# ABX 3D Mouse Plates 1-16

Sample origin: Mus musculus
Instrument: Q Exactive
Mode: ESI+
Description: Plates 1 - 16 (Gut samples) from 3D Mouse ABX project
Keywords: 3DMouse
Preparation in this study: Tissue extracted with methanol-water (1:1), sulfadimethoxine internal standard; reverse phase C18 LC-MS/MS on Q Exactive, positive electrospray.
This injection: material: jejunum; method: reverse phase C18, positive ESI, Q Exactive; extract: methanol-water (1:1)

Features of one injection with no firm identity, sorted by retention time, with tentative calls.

{"Id": 1, "RtSeconds": 547, "PrecMz": 347.2946, "Z": "1+", "peaks": [[67.0547, 24, "C5H7+"], [69.0704, 9, "C5H9+"], [79.0544, 13, "C6H7+"], [81.0701, 35, "C6H9+"], [93.0702, 36, "C7H9+"], [95.0856, 41, "C7H11+"], [105.0703, 8, "C8H9+"], [107.0856, 31, "C8H11+"], [109.1014, 25, "C8H13+"], [117.0705, 7, "C9H9+"], [121.1011, 71, "C9H13+"], [123.1168, 9, "C9H15+"], [135.1166, 44, "C10H15+"], [149.1328, 12, "C11H17+"], [151.1486, 7, "C11H19+"], [154.9424, 7], [165.1647, 9, "C12H21+"], [189.0837, 7], [191.1805, 9, "C14H23+"], [271.3054, 7], [316.0100, 8], [347.2952, 100, "C23H39O2+ precursor"]]}
Result: Tentatively the lipid FA 23:4 (C23H38O2, [M+H]+).

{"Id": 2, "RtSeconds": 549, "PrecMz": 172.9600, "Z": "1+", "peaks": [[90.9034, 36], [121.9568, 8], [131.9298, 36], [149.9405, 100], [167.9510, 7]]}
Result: Likely inorganic or metal-containing ion.

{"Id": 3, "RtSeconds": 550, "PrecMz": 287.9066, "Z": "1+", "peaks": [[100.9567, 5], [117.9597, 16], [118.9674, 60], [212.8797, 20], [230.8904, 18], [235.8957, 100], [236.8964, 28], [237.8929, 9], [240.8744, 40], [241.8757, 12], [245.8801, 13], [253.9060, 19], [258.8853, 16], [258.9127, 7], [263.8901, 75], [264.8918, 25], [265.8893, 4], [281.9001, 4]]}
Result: Likely inorganic or metal-containing ion.

{"Id": 4, "RtSeconds": 550, "PrecMz": 312.2890, "Z": "1+", "peaks": [[57.0704, 20, "C4H9+"], [69.0702, 7, "C5H9+"], [71.0859, 10, "C5H11+"], [83.0857, 6, "C6H11+"], [85.1013, 6, "C6H13+"], [97.1013, 5, "C7H13+"], [103.0754, 16, "C5H11O2+"], [117.0910, 10, "C6H13O2+"], [271.2630, 100, "C17H35O2+ loss of C2H3N"], [272.2671, 4]]}
Result: Tentative composition C19H38NO2+.

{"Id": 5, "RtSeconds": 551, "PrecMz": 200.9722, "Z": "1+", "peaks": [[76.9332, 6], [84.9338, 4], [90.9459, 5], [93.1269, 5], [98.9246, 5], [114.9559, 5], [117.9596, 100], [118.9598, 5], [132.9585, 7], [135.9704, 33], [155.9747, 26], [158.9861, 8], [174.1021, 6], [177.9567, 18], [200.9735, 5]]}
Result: Likely inorganic or metal-containing ion.

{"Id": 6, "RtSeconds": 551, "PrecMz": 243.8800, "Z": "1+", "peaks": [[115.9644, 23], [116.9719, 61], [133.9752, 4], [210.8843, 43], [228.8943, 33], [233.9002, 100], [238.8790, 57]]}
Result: Likely inorganic or metal-containing ion.

{"Id": 7, "RtSeconds": 553, "PrecMz": 297.2781, "Z": "1+", "peaks": [[55.0547, 36, "C4H7+"], [57.0703, 63, "C4H9+"], [67.0545, 37, "C5H7+"], [69.0702, 100, "C5H9+"], [71.0858, 44, "C5H11+"], [81.0701, 67, "C6H9+"], [83.0857, 79, "C6H11+"], [85.1012, 30, "C6H13+"], [93.0699, 47, "C7H9+"], [95.0856, 83, "C7H11+"], [97.0647, 35, "C6H9O+"], [97.1013, 82, "C7H13+"], [107.0856, 50, "C8H11+"], [109.1013, 49, "C8H13+"], [111.0806, 28, "C7H11O+"], [111.1169, 40, "C8H15+"], [121.1013, 68, "C9H13+"], [135.1168, 80, "C10H15+"], [149.1326, 60, "C11H17+"], [163.1481, 32, "C12H19+"], [247.2422, 88, "C18H31+ loss of CH6O2"], [265.2525, 55, "C18H33O+ loss of CH4O"]]}
Result: Tentatively the lipid FA 18:1 methyl ester (C19H36O2, [M+H]+).

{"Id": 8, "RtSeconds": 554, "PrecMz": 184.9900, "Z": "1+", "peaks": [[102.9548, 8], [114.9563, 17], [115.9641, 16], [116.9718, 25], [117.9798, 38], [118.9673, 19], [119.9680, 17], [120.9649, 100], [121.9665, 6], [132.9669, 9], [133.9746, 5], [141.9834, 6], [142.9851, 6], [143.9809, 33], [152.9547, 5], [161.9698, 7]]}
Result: Likely inorganic or metal-containing ion.

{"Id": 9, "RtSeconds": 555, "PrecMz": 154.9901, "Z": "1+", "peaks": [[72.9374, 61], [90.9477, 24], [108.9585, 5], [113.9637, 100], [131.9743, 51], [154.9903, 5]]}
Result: Likely inorganic or metal-containing ion.

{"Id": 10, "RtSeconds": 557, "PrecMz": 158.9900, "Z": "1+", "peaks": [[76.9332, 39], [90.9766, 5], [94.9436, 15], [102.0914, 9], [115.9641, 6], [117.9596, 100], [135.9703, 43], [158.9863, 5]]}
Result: Likely inorganic or metal-containing ion.

{"Id": 11, "RtSeconds": 558, "PrecMz": 365.3051, "Z": "1+", "peaks": [[55.0547, 3, "C4H7+"], [69.0703, 5, "C5H9+"], [71.0858, 3, "C5H11+"], [81.0701, 7, "C6H9+"], [83.0858, 6, "C6H11+"], [93.0701, 6, "C7H9+"], [95.0855, 11, "C7H11+"], [107.0854, 10, "C8H11+"], [109.1011, 6, "C8H13+"], [119.0854, 3, "C9H11+"], [121.1013, 6, "C9H13+"], [123.0804, 4, "C8H11O+"], [133.1010, 3, "C10H13+"], [149.1324, 5, "C11H17+"], [163.1483, 5, "C12H19+"], [167.1427, 6, "C11H19O+"], [177.1640, 4, "C13H21+"], [179.1432, 14, "C12H19O+"], [180.1462, 4], [307.2261, 4, "C19H31O3+ loss of C4H10"], [333.2794, 19, "C22H37O2+ loss of CH4O"], [365.3054, 100, "C23H41O3+ precursor"]]}
Result: [M+H]+ of C23H40O3; a weak lead is CCCCCc1oc(CCCCCCCCCCC(=O)OC)c(C)c1C or something close to it.
Chance of each structure for C23H40O3 [M+H]+: CCCCCc1oc(CCCCCCCCCCC(=O)OC)c(C)c1C 0.41; other 0.59

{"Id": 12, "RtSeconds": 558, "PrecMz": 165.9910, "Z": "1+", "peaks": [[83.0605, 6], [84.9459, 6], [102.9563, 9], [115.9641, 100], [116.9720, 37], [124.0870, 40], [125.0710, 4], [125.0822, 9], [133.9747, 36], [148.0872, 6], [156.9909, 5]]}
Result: Likely inorganic or metal-containing ion.

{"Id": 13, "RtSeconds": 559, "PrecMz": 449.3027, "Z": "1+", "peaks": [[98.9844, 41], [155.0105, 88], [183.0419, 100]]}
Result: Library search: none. Formula candidates: C23H46O6P+ (score 0.67, explains 90%). The first would be C23H45O6P as [M+H]+. Assuming C23H46O6P+: main product ions: 183.0419 C5H12O5P+, 155.0105 C3H8O5P+, 98.9844 H4O4P+.

{"Id": 14, "RtSeconds": 563, "PrecMz": 298.2560, "Z": "1+", "peaks": [[57.0703, 10, "C4H9+"], [69.0702, 9, "C5H9+"], [71.0859, 7, "C5H11+"], [83.0857, 15, "C6H11+"], [87.0267, 10, "C4H7S+"], [99.0265, 8, "C5H7S+"], [116.0531, 57, "C5H10NS+"], [164.9202, 7], [233.8993, 50], [298.2561, 100, "C18H36NS+ precursor"]]}
Result: Composition C18H36NS+; not identified further. A better scan would help confirm this.

{"Id": 15, "RtSeconds": 566, "PrecMz": 475.2791, "Z": "1+", "peaks": [[55.9136, 4], [134.9821, 43, "CH5NaO4P+"], [142.0261, 6, "C6H6O4+•"], [299.2637, 5], [341.3052, 21, "C21H41O3+"], [388.4174, 5], [475.2789, 100, "C22H45NaO7P+ precursor"]]}
Result: [M+Na]+ of C22H45O7P; a weak lead is CCCCCCCCCCCCCCCCCC(=O)OCC(O)COP(=O)(O)OC or something close to it.
Chance of each structure for C22H45O7P [M+Na]+: CCCCCCCCCCCCCCCCCC(=O)OCC(O)COP(=O)(O)OC 0.61; other 0.39

{"Id": 16, "RtSeconds": 574, "PrecMz": 516.4775, "Z": "1+", "peaks": [[82.0653, 4, "C5H8N+"], [236.2370, 31, "C16H30N+"], [250.2532, 11, "C17H32N+"], [262.2529, 100, "C18H32N+"], [280.2640, 6, "C18H34NO+"]]}
Result: Tentatively the lipid Cer 34:3;O2 (C34H63NO3, [M+H-H2O]+).

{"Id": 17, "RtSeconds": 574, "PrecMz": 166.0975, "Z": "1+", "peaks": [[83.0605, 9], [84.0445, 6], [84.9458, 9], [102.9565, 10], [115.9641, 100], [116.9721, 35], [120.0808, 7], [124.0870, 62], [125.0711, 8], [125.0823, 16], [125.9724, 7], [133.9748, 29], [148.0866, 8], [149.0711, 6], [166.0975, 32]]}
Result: Tentative composition C8H12N3O+. The call may need more than this one scan. Some main peaks are unassigned, so the spectrum may be mixed.

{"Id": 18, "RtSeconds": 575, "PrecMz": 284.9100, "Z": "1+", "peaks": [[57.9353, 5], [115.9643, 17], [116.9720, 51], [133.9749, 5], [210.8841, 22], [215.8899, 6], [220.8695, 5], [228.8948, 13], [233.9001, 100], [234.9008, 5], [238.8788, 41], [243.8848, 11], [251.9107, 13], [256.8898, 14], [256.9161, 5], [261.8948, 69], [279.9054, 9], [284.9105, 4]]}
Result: Likely inorganic or metal-containing ion.

{"Id": 19, "RtSeconds": 578, "PrecMz": 722.5546, "Z": "1+", "peaks": [[52.0280, 3], [57.0339, 3, "C3H5O+"], [59.0495, 16, "C3H7O+"], [78.0470, 4, "C6H6+•"], [86.9377, 4], [203.7676, 4], [312.8228, 4], [481.9406, 4], [545.9476, 5], [620.2319, 5], [722.5542, 100, "C40H77NNaO8+ precursor"]]}
Result: Tentatively the lipid HexCer 34:1;O2 (C40H77NO8, [M+Na]+). Another ion of the same compound would help confirm this.

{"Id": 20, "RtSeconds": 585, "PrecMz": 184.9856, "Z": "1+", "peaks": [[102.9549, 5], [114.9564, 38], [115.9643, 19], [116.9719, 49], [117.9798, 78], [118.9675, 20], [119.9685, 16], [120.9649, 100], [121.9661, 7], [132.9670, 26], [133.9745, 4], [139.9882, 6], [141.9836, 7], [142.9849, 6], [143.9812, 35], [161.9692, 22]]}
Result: Likely inorganic or metal-containing ion. A better scan would help confirm this.

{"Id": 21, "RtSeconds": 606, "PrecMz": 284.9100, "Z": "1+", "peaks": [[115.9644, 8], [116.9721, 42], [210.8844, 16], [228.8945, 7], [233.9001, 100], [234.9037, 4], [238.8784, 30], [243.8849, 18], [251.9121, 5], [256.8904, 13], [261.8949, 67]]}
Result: Likely inorganic or metal-containing ion.

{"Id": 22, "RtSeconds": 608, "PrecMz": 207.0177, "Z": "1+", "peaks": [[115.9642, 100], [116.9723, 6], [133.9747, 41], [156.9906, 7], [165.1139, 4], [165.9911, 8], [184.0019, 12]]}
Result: Likely inorganic or metal-containing ion. A better scan would help confirm this.
